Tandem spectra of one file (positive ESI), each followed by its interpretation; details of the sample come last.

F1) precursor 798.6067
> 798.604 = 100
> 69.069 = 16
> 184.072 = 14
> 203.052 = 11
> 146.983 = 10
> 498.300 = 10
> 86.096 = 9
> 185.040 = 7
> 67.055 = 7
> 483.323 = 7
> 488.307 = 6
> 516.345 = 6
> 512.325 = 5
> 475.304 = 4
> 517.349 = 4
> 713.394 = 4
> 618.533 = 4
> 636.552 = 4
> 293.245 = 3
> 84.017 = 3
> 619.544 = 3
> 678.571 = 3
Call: Neutral losses: C6H10O5 to 636.552. By mass alone: 86.096 C5H12N+, 67.055 C5H7+. It comes off at 657 s.

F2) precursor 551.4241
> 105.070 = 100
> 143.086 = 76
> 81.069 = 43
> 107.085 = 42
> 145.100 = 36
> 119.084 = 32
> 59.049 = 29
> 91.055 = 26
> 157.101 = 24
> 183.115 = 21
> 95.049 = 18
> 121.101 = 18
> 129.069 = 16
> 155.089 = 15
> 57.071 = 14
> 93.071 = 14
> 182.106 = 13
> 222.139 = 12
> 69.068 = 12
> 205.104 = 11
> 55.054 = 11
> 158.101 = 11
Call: Tentative composition C40H55O+. (p = 0.58). It comes off at 660 s.
Annotated peaks: 222.139 C17H18+• | 157.101 C12H13+ | 145.100 C11H13+ | 143.086 C11H11+ | 129.069 C10H9+ | 121.101 C9H13+ | 119.084 C9H11+ | 107.085 C8H11+ | 105.070 C8H9+ | 95.049 C6H7O+ | 91.055 C7H7+ | 81.069 C6H9+ | 59.049 C3H7O+ | 57.071 C4H9+ | 55.054 C4H7+

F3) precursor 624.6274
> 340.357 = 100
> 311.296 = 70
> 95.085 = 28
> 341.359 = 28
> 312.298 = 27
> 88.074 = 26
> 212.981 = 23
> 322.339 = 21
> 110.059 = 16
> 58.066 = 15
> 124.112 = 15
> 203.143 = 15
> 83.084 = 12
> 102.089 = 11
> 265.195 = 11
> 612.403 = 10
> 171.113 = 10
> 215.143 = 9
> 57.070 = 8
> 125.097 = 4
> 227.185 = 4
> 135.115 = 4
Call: Tentative composition C40H82NO3+. It comes off at 650 s.

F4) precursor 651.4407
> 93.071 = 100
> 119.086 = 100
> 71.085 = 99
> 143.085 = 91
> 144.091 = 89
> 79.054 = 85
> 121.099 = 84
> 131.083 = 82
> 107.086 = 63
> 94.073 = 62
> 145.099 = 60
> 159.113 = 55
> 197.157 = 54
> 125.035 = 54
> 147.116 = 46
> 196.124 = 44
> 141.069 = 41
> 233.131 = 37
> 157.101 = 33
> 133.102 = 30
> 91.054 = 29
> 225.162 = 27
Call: By mass alone: 157.101 C12H13+, 147.116 C11H15+, 143.085 C11H11+, 133.102 C10H13+, 119.086 C9H11+, 107.086 C8H11+, 91.054 C7H7+, 79.054 C6H7+, 71.085 C5H11+. Commonly read as 91.054 (benzyl or tropylium), though other structures fit. It comes off at 649 s.

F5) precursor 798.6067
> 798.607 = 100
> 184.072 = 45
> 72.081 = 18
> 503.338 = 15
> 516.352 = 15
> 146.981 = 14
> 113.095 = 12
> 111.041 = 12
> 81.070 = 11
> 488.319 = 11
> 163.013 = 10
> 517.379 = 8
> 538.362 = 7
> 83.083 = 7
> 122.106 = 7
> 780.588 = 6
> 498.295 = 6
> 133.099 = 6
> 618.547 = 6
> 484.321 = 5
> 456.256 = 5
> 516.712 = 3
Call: By mass alone: 81.070 C6H9+, 72.081 C4H10N+. It comes off at 656 s.

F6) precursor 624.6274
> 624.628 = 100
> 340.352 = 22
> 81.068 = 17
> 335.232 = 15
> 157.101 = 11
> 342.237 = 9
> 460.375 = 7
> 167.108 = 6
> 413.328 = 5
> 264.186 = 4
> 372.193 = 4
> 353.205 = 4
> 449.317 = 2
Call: Ion formula C40H82NO3+; adduct and structure open. This scan alone may not settle the call. It comes off at 649 s.

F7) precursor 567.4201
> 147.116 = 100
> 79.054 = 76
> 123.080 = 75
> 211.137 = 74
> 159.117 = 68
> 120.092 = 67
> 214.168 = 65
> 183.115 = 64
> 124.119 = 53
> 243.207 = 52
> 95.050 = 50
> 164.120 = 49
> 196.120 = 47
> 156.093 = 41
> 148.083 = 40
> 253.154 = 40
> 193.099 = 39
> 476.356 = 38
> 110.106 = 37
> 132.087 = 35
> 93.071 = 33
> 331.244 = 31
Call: Neutral losses: C3H9NO2 to 476.356. By mass alone: 159.117 C12H15+, 147.116 C11H15+, 95.050 C6H7O+, 79.054 C6H7+. It comes off at 648 s.

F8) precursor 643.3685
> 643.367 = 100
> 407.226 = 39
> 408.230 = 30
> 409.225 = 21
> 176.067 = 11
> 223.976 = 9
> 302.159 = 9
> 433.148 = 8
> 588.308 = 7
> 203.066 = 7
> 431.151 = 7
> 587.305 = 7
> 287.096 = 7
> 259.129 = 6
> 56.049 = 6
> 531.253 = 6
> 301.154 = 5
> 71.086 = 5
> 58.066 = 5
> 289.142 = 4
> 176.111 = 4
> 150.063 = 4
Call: Neutral losses: C4H8 to 587.305. By mass alone: 71.086 C5H11+, 58.066 C3H8N+, 56.049 C3H6N+. It comes off at 654 s.

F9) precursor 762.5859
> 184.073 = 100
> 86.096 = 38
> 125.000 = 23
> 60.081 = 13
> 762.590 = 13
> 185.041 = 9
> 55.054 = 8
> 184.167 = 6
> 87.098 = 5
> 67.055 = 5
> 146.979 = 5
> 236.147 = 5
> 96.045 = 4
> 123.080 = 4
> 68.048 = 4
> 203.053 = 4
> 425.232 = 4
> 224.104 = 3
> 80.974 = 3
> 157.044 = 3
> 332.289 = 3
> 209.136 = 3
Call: By mass alone: 86.096 C5H12N+, 60.081 C3H10N+, 55.054 C4H7+. It comes off at 656 s.

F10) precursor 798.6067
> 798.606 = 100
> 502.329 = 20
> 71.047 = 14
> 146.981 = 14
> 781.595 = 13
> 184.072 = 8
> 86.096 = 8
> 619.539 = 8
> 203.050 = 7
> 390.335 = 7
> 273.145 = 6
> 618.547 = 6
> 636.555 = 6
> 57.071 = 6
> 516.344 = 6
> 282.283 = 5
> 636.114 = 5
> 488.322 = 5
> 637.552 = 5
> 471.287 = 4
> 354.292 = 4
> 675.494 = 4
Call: Neutral losses: C6H10O5 to 636.555. By mass alone: 86.096 C5H12N+. It comes off at 653 s.

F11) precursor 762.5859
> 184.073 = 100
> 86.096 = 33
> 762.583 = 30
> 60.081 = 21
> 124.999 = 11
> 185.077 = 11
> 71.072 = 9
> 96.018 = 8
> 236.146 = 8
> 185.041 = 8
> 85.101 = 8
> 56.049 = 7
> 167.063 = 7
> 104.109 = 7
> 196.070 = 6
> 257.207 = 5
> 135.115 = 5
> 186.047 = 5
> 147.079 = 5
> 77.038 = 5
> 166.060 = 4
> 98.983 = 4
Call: By mass alone: 86.096 C5H12N+, 85.101 C6H13+, 60.081 C3H10N+, 56.049 C3H6N+. It comes off at 655 s.

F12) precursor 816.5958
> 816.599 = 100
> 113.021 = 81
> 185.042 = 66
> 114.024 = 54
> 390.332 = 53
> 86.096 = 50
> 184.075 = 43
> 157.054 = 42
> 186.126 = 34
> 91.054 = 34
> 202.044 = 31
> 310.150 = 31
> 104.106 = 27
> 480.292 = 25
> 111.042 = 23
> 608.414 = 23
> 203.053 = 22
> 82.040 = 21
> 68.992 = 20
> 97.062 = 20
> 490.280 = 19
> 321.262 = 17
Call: By mass alone: 104.106 C5H14NO+, 91.054 C7H7+, 86.096 C5H12N+, 82.040 C3H4N3+. Commonly read as 104.106 (choline), 91.054 (benzyl or tropylium), though other structures fit. It comes off at 654 s.

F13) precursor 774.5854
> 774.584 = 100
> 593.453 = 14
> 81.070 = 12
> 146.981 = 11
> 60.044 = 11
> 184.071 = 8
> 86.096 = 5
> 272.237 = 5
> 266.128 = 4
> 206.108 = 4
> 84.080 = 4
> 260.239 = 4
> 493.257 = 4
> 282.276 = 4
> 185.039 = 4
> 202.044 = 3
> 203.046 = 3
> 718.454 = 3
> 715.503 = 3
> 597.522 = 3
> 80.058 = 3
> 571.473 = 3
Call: By mass alone: 86.096 C5H12N+, 84.080 C5H10N+, 81.070 C6H9+, 60.044 C2H6NO+. Commonly read as 84.080 (lysine or pipecolate immonium), though other structures fit. It comes off at 653 s.

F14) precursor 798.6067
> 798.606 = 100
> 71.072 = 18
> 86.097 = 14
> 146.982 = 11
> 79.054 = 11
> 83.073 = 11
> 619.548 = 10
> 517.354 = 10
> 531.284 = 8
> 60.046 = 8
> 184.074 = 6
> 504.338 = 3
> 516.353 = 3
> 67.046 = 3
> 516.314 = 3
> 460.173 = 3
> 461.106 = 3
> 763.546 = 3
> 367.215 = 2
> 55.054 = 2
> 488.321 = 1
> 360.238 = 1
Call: By mass alone: 86.097 C5H12N+, 79.054 C6H7+, 55.054 C4H7+. It comes off at 650 s.

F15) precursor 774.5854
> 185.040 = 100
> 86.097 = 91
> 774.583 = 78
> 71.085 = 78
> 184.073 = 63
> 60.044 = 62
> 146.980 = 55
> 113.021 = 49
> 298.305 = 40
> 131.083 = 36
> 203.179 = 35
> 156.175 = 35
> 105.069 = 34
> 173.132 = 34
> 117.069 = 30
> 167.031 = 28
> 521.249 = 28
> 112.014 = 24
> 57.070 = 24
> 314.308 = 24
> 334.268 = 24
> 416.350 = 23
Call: By mass alone: 173.132 C13H17+, 156.175 C10H22N+, 86.097 C5H12N+, 71.085 C5H11+, 60.044 C2H6NO+, 57.070 C4H9+. It comes off at 653 s.

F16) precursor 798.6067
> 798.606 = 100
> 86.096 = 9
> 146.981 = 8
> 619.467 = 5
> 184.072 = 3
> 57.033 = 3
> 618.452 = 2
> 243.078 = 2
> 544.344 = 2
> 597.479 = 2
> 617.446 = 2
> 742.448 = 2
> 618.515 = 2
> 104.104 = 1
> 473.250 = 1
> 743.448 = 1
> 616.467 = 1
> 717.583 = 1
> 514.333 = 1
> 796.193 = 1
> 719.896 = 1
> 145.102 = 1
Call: By mass alone: 145.102 C11H13+, 86.096 C5H12N+, 57.033 C3H5O+. It comes off at 656 s.

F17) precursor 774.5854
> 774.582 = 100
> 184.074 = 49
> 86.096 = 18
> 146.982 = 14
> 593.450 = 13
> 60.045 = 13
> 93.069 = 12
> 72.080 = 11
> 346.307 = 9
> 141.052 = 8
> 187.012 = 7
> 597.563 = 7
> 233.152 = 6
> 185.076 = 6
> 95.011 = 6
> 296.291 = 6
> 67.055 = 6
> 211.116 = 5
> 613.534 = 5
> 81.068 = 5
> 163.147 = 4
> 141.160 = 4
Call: By mass alone: 163.147 C12H19+, 93.069 C7H9+, 86.096 C5H12N+, 72.080 C4H10N+, 67.055 C5H7+, 60.045 C2H6NO+. It comes off at 654 s.

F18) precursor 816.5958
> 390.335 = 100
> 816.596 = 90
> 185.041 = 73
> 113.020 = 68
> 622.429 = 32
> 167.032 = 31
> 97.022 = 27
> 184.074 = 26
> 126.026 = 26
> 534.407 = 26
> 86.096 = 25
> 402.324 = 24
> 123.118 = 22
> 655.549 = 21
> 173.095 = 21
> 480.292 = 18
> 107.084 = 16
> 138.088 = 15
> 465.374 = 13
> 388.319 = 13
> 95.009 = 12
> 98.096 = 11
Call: By mass alone: 98.096 C6H12N+, 86.096 C5H12N+. It comes off at 657 s.

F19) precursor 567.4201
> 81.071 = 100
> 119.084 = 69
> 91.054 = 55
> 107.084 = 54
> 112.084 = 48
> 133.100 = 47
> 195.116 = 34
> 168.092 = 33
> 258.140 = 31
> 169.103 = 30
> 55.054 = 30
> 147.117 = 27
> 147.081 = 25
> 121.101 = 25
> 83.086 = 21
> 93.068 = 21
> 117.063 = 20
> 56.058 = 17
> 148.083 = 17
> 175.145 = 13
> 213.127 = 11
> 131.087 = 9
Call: Tentative composition C40H55O2+. (p = 0.69). It comes off at 648 s.
Annotated peaks: 258.140 C20H18+• | 213.127 C15H17O+ | 195.116 C15H15+ | 168.092 C13H12+• | 147.117 C11H15+ | 147.081 C10H11O+ | 121.101 C9H13+ | 119.084 C9H11+ | 91.054 C7H7+ | 81.071 C6H9+ | 55.054 C4H7+

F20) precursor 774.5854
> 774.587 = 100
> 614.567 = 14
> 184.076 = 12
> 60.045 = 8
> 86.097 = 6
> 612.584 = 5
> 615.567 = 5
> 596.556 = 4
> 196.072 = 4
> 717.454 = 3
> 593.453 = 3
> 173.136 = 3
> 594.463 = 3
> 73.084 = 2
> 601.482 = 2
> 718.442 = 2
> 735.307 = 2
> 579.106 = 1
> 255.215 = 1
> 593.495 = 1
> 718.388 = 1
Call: By mass alone: 86.097 C5H12N+, 60.045 C2H6NO+. It comes off at 654 s.

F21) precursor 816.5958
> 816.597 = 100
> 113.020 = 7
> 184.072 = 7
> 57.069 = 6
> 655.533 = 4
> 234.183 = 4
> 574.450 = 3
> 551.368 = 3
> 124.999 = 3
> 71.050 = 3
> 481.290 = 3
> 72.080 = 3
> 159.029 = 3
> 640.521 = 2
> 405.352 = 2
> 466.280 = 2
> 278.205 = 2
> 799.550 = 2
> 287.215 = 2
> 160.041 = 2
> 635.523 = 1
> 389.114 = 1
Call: By mass alone: 72.080 C4H10N+, 71.050 C4H7O+, 57.069 C4H9+. It comes off at 651 s.

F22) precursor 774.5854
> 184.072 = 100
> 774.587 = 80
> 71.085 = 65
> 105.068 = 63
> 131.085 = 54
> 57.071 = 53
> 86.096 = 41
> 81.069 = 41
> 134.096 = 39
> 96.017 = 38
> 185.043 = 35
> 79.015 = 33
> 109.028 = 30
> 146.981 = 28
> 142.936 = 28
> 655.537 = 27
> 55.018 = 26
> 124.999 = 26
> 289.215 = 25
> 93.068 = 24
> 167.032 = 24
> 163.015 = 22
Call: By mass alone: 134.096 C9H12N+, 131.085 C10H11+, 86.096 C5H12N+, 71.085 C5H11+, 55.018 C3H3O+. It comes off at 647 s.

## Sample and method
Sample origin: Tunicata
Instrument: 6545 Q-TOF LC/MS
Preparation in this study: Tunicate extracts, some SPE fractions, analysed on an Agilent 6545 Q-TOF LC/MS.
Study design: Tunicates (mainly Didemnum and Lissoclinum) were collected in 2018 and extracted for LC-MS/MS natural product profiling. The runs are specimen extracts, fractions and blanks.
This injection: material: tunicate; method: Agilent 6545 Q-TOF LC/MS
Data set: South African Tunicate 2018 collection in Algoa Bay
